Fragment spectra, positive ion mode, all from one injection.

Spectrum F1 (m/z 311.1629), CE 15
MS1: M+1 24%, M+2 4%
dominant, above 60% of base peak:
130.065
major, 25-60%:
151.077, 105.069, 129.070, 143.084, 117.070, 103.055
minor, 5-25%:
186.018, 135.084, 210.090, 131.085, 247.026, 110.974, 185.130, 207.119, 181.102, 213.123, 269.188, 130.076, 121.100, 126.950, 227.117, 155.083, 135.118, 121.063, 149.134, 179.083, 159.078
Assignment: The ion is C20H23O3+. A better scan would help confirm this. Much of the strong signal is not assigned to this ion. Eluted at 6.0 min.

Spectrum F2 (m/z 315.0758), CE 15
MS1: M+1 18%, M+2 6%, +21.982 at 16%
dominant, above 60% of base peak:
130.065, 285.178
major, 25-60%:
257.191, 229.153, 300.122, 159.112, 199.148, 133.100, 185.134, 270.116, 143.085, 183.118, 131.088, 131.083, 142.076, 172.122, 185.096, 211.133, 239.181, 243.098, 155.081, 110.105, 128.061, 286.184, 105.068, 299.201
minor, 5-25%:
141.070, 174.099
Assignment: Small ions: 141.070 C11H9+, 130.065 C9H8N+. Often a marker: 130.065 (indole methylene); isomers are possible. Eluted at 6.0 min.

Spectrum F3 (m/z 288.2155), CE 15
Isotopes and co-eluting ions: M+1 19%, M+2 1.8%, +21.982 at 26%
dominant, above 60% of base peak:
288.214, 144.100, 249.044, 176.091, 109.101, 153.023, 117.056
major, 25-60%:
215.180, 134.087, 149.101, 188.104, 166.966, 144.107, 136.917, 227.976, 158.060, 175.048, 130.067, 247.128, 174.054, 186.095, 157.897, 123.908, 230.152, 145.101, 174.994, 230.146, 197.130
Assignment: Ion formula probably C15H30NO4+. A better scan would help confirm this. Much of the strong signal is not assigned to this ion. Eluted at 6.1 min.

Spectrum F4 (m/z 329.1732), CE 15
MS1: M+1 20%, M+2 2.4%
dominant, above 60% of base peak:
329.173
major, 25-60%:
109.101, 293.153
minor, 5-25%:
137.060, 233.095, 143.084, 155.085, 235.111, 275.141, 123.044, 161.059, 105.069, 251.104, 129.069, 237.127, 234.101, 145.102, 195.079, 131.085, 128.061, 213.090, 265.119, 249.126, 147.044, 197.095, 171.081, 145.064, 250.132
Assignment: Likely formula C20H24O4 ([M+H]+, ion C20H25O4+). Eluted at 6.1 min.
Peaks: 105.069 C8H9+; 109.101 C8H13+; 123.044 C7H7O2+; 129.069 C10H9+; 131.085 C10H11+ (loss of C10H14O4); 137.060 C8H9O2+ (loss of C12H16O2); 143.084 C11H11+ (loss of C9H14O4); 145.064 C10H9O+ (loss of C10H16O3); 145.102 C11H13+ (loss of C9H12O4); 147.044 C9H7O2+ (loss of C11H18O2); 155.085 C12H11+ (loss of C8H14O4); 161.059 C10H9O2+ (loss of C10H16O2); 171.081 C12H11O+ (loss of C8H14O3); 195.079 C14H11O+ (loss of C6H14O3); 197.095 C14H13O+ (loss of C6H12O3); 213.090 C14H13O2+ (loss of C6H12O2); 233.095 C17H13O+ (loss of C3H12O3); 235.111 C17H15O+ (loss of C3H10O3); 237.127 C17H17O+ (loss of C3H8O3); 249.126 C18H17O+ (loss of C2H8O3); 275.141 C20H19O+ (loss of 3 H2O); 293.153 C20H21O2+ (loss of 2 H2O); 329.173 precursor

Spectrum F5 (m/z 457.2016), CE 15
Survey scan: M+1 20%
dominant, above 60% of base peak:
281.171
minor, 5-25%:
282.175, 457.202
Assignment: Reads as metal adduct ion. Eluted at 6.3 min.

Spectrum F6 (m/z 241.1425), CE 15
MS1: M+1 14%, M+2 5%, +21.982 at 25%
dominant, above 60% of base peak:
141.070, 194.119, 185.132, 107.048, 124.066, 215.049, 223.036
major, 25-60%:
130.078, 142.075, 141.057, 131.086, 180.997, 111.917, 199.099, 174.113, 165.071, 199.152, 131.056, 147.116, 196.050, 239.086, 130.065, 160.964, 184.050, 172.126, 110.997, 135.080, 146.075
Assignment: Small ions: 130.065 C9H8N+. Often a marker: 130.065 (indole methylene); isomers are possible. Eluted at 6.3 min.

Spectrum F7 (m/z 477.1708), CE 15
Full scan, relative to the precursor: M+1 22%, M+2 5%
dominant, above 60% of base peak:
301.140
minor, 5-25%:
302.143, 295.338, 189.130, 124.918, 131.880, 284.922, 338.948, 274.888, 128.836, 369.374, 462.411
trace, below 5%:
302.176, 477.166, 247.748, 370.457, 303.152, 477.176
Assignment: Likely formula C22H30O10 ([M+Na]+, ion C22H30NaO10+). A better scan would help confirm this. Eluted at 6.4 min.
Peaks: 301.140 C16H22NaO4+ (loss of C6H8O6); 477.176 precursor

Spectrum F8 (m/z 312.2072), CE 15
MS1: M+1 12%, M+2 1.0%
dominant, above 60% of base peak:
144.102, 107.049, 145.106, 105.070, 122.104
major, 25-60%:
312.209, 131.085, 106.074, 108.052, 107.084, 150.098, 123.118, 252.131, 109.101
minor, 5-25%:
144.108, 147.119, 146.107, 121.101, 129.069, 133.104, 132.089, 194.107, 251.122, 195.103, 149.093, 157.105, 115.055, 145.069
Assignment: Small ions: 123.118 C9H15+, 121.101 C9H13+, 115.055 C9H7+, 105.070 C8H9+. Eluted at 6.4 min.

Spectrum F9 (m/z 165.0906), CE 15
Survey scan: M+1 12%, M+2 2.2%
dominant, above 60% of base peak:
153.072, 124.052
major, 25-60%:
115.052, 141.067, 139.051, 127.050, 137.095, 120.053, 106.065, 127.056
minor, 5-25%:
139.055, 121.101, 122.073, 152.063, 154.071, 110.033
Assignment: Ion formula probably C10H13O2+. Eluted at 6.4 min.

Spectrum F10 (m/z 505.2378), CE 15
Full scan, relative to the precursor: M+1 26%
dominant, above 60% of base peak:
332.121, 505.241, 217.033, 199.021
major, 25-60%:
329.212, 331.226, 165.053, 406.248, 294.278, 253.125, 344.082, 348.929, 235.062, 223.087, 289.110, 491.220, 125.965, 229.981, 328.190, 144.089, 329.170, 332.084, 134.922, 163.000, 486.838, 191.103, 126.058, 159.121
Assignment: Ion formula probably C25H38NaO9+. A better scan would help confirm this. Eluted at 6.5 min.
Peaks: 163.000 C6H4NaO4+; 165.053 C7H10NaO3+; 191.103 C10H16NaO2+; 199.021 C6H8NaO6+; 235.062 C12H11O5+; 289.110 C16H17O5+; 329.170 C18H26NaO4+ (loss of C7H12O5); 329.212 C21H29O3+ (loss of C4H9NaO6); 505.241 precursor

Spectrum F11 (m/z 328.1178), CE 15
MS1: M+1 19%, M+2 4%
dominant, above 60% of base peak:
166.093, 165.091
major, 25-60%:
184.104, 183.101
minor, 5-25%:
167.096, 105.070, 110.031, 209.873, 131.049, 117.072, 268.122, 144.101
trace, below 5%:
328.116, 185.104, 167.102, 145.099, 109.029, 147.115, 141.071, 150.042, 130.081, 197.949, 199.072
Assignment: Ion formula probably C18H18NO5+. This ion alone may not settle the call. Much of the strong signal is not assigned to this ion. Eluted at 6.5 min.

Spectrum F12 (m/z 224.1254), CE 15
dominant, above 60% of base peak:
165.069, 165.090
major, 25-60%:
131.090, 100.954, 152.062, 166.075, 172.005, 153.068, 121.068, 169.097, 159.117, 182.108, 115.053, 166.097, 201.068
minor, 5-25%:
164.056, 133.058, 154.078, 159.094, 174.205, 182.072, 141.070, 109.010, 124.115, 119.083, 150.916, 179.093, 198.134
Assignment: Not annotated. The spectrum may be mixed. Eluted at 6.5 min.

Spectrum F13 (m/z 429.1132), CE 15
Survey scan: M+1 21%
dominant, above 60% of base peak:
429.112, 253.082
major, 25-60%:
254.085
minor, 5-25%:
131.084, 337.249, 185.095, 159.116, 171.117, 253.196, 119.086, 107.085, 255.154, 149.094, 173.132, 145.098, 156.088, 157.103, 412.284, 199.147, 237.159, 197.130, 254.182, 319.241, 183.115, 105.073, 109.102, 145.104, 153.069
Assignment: Ion formula probably C20H22NaO9+. A better scan would help confirm this. Eluted at 6.6 min.
Peaks: 107.085 C8H11+; 109.102 C8H13+; 119.086 C9H11+; 149.094 C8H14NaO+; 159.116 C12H15+; 171.117 C13H15+; 173.132 C13H17+; 253.082 C14H14NaO3+ (loss of C6H8O6); 429.112 precursor

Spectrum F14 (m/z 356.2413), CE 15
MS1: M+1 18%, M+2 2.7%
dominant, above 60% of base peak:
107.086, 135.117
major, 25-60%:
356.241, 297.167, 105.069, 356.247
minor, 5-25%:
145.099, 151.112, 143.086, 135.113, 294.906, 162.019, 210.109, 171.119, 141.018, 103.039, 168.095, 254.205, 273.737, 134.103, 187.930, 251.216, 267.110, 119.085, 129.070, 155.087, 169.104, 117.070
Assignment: Ion formula probably C19H34NO5+. A better scan would help confirm this. Eluted at 6.7 min.
Peaks: 103.039 C4H7O3+; 105.069 C8H9+; 107.086 C8H11+; 117.070 C9H9+; 119.085 C9H11+; 129.070 C10H9+; 135.117 C10H15+; 141.018 C6H5O4+; 143.086 C11H11+; 151.112 C10H15O+; 356.241 precursor; 356.247 precursor

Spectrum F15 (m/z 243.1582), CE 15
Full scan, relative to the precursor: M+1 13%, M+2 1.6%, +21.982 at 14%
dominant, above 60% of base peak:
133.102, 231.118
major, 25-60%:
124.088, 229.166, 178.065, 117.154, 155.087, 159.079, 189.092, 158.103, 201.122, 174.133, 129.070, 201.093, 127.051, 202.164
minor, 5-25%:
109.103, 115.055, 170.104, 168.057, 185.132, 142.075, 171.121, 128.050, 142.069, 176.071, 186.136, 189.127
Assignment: Ion formula probably C13H23O4+. May be an in-source fragment. Much of the strong signal is not assigned to this ion. Eluted at 6.7 min.

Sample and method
Instrument: Waters SYNAPT G2-S
